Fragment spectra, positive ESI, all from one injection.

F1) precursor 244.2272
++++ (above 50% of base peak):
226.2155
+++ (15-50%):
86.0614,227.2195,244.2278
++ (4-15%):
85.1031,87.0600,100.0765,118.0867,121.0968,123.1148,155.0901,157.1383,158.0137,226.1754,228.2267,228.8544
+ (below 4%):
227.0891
Best ion formula, uncertain: C14H30NO2+. This ion alone may not settle the call. Retention time: 197 s.
Annotated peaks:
100.0765 C5H10NO+
118.0867 C5H12NO2+
226.2155 C14H28NO+ (loss of H2O)
244.2278 C14H30NO2+ (precursor)

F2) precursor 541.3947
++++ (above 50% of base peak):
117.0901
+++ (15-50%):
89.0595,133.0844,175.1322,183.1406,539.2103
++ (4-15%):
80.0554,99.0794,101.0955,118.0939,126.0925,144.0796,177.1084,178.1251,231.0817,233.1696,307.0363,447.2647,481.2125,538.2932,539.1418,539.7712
[M+H]+ of C27H56O10, probably PPG (9), CC(O)COC(C)COC(C)COC(C)COC(C)COC(C)COC(C)COC(C)COC(C)CO. Likely class: Organooxygen compounds. Retention time: 185 s.
Structure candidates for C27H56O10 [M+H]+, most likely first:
PPG (9), CC(O)COC(C)COC(C)COC(C)COC(C)COC(C)COC(C)COC(C)COC(C)CO 85%
not listed 15%
Annotated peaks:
89.0595 C4H9O2+
99.0794 C6H11O+
101.0955 C6H13O+
117.0901 C6H13O2+
175.1322 C9H19O3+

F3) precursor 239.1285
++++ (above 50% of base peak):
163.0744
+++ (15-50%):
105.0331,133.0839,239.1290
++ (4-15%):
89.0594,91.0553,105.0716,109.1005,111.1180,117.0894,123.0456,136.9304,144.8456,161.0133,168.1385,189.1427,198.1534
Best ion formula, uncertain: C13H19O4+. Retention time: 179 s.
Structure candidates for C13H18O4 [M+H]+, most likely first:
1-(2-hydroxypropoxy)propan-2-yl benzoate, CC(O)COCC(C)OC(=O)c1ccccc1 29%
not listed 71%
Annotated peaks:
89.0594 C4H9O2+
105.0331 C7H5O+
109.1005 C8H13+
163.0744 C10H11O2+ (loss of C3H8O2)
239.1290 C13H19O4+ (precursor)

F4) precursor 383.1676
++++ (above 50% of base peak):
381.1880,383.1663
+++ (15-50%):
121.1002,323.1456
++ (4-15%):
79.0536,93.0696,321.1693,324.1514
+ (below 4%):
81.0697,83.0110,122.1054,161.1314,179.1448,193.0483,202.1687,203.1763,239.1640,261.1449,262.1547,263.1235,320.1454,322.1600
C17H28NaO8+; most likely C17H28O8 as [M+Na]+. No structure assigned. Retention time: 187 s.

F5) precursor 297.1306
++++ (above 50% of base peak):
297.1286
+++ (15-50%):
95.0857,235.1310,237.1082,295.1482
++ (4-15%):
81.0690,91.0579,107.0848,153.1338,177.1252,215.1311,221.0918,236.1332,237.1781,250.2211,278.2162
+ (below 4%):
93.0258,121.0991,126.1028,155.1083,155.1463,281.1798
Mass differences fit C2H4O2 to 237.1082. By mass alone: 107.0848 C8H11+, 95.0857 C7H11+. Retention time: 177 s.

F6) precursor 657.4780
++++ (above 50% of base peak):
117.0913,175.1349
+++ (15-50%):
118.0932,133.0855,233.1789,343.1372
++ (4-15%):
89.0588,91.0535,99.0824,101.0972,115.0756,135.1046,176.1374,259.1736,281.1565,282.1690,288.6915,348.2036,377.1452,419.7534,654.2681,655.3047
[M+H]+ of C33H68O12, probably PPG (11), CC(O)COC(C)COC(C)COC(C)COC(C)COC(C)COC(C)COC(C)COC(C)COC(C)COC(C)CO. Retention time: 200 s.

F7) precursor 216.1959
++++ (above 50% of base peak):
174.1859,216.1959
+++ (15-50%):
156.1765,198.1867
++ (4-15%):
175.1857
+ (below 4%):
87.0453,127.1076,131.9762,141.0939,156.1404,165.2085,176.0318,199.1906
C12H26NO2+; most likely C12H25NO2 as [M+H]+. No structure assigned. This scan alone may not settle the call. Retention time: 192 s.
Structure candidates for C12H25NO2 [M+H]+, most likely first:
CC(=O)NCCCCCCCCCCO (in silico) 13%
CCCCCCCCN(CCO)C(C)=O (in silico) 4%
not listed 83%
Annotated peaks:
174.1859 C10H24NO+ (loss of C2H2O)
216.1959 C12H26NO2+ (precursor)

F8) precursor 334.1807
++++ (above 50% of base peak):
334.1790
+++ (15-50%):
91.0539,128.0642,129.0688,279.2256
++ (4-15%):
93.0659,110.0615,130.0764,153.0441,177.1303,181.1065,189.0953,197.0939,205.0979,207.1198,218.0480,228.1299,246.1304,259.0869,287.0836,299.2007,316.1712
By mass alone: 91.0539 C7H7+. Commonly read as 91.0539 (benzyl or tropylium), though other structures fit. Retention time: 178 s.

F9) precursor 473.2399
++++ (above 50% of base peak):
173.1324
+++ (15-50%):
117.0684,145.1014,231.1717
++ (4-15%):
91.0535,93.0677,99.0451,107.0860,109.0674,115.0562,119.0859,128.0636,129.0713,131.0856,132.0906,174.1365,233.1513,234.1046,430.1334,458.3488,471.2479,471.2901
By mass alone: 173.1324 C13H17+, 145.1014 C11H13+, 131.0856 C10H11+, 119.0859 C9H11+, 107.0860 C8H11+, 91.0535 C7H7+. Retention time: 202 s.

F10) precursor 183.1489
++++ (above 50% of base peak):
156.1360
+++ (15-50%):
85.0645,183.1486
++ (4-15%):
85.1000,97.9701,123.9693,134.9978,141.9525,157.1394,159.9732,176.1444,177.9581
Ion formula C10H19N2O+; adduct and structure open. This scan alone may not settle the call. Some main peaks are unassigned, so the spectrum may be mixed. Retention time: 194 s.

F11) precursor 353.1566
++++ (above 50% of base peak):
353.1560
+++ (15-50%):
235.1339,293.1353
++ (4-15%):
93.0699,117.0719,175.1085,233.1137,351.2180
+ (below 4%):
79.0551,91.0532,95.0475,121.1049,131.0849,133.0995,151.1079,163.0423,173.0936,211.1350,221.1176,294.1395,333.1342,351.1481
Best ion formula, uncertain: C16H26NaO7+. Retention time: 175 s.
Annotated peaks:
79.0551 C6H7+
91.0532 C7H7+
93.0699 C7H9+
95.0475 C4H8NaO+
131.0849 C10H11+
173.0936 C10H14NaO+
175.1085 C10H16NaO+
221.1176 C13H17O3+
233.1137 C12H18NaO3+
293.1353 C14H22NaO5+ (loss of C2H4O2)
353.1560 C16H26NaO7+ (precursor)

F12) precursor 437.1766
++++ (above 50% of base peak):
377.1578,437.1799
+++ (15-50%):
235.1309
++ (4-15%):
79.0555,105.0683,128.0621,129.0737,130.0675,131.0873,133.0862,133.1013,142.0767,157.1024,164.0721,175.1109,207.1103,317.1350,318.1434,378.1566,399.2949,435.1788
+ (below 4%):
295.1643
Ion formula C20H30NaO9+; adduct and structure open. This scan alone may not settle the call. Retention time: 174 s.
Annotated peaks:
133.0862 C6H13O3+
133.1013 C10H13+
175.1109 C12H15O+
235.1309 C12H20NaO3+
317.1350 C16H22NaO5+
377.1578 C18H26NaO7+ (loss of C2H4O2)
437.1799 C20H30NaO9+ (precursor)

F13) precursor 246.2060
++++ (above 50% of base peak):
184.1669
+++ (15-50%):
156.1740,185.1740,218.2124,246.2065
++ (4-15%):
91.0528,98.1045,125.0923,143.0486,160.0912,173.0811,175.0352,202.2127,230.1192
Best ion formula, uncertain: C13H28NO3+. This ion alone may not settle the call. Retention time: 189 s.

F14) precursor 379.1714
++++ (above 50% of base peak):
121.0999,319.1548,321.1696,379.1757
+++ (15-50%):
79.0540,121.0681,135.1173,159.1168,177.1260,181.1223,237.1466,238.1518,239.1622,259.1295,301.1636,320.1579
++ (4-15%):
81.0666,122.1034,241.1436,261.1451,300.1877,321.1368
By mass alone: 159.1168 C12H15+, 135.1173 C10H15+, 79.0540 C6H7+. Retention time: 188 s.

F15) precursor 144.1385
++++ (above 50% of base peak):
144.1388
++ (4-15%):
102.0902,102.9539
Best ion formula, uncertain: C8H18NO+. This scan alone may not settle the call. Retention time: 173 s.

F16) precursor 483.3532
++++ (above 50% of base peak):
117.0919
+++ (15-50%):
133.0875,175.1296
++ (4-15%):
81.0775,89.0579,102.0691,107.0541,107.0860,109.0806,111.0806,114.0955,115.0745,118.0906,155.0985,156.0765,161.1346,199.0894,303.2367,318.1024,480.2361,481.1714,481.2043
Tentatively PPG (8), CC(O)COC(C)COC(C)COC(C)COC(C)COC(C)COC(C)COC(C)CO (C24H50O9, [M+H]+). Likely class: Organooxygen compounds. Retention time: 177 s.
Structure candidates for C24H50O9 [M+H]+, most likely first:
PPG (8), CC(O)COC(C)COC(C)COC(C)COC(C)COC(C)COC(C)COC(C)CO 63%
CC(O)COC(C)COC(C)COC(C)COCC(C)OCC(C)OCC(C)OCC(C)O 4%
not listed 33%
Annotated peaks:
107.0860 C8H11+
111.0806 C7H11O+
115.0745 C6H11O2+
117.0919 C6H13O2+

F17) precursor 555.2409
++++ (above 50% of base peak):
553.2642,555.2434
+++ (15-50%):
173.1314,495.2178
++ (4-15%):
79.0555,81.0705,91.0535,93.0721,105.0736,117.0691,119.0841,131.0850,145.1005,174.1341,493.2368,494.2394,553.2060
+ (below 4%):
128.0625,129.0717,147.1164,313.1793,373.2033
Mass differences fit C2H4O2 to 495.2178. By mass alone: 147.1164 C11H15+, 145.1005 C11H13+, 131.0850 C10H11+, 117.0691 C9H9+, 91.0535 C7H7+, 81.0705 C6H9+. Retention time: 202 s.

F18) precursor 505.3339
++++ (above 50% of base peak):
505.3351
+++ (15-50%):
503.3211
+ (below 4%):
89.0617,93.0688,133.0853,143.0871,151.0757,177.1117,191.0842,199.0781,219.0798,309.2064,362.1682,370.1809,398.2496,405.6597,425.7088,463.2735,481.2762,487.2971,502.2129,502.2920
Best ion formula, uncertain: C24H50NaO9+. This ion alone may not settle the call. Retention time: 177 s.

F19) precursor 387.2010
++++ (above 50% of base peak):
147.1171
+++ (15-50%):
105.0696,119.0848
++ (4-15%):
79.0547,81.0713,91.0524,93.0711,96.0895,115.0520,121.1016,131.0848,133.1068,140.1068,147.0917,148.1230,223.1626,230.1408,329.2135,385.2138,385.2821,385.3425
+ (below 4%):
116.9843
C19H31O8+; most likely C19H30O8 as [M+H]+. No structure assigned. Likely class: Prenol lipids. Retention time: 196 s.
Structure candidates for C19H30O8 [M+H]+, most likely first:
Citroside A, CC(=O)C=C=C1C(C)(C)CC(O)CC1(C)OC1OC(CO)C(O)C(O)C1O 39%
CC1=C(O)C(=O)CC(C)(C)C1C=CC(C)OC1OC(CO)C(O)C(O)C1O 3%
not listed 58%
Annotated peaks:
79.0547 C6H7+
105.0696 C8H9+
119.0848 C9H11+
121.1016 C9H13+
131.0848 C10H11+
147.1171 C11H15+

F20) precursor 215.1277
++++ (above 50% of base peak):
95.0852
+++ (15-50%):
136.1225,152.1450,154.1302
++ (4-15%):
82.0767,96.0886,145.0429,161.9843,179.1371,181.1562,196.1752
Best ion formula, uncertain: C11H19O4+. This scan alone may not settle the call. Retention time: 178 s.
Annotated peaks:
95.0852 C7H11+

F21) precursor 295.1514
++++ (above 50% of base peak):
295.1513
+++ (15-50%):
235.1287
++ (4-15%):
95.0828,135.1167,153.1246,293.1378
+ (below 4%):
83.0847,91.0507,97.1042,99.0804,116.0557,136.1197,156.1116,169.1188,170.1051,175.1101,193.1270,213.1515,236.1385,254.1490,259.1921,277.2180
Best ion formula, uncertain: C14H24NaO5+. Retention time: 179 s.

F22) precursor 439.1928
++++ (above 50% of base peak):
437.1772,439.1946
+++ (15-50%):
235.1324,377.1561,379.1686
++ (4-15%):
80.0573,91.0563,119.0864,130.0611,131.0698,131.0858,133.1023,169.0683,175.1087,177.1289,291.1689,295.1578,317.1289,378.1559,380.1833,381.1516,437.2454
Best ion formula, uncertain: C20H32NaO9+. This scan alone may not settle the call. Retention time: 178 s.

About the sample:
Organism or sample type: Homo sapiens
Instrument: maXis
Material: feces (swab extract)
Extract: 90% ethanol-water
Dataset: AMG Veg 500 09222016
